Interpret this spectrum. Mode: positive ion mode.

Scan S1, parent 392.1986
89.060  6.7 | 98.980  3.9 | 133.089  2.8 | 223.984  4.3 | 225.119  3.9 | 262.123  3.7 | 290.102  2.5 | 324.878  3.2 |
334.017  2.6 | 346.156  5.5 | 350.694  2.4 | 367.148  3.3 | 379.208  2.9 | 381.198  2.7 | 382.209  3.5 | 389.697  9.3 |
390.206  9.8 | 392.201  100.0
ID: Losses from the precursor: C2H6O to 346.156. Low-mass fragments fit 89.060 C4H9O2+. Possible markers: 89.060 (polyethylene glycol unit). Retention time: 173 s.

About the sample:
Organism: Homo sapiens
Instrument: maXis
Study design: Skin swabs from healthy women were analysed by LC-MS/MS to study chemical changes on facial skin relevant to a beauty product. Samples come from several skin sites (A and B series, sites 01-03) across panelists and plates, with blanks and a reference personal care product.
Method: C18 reverse phase, ESI positive, maXis
Extract: ethanol-water 1:1
Material: facial skin swab
Clinical group: healthy
Title: Shiseido skin samples
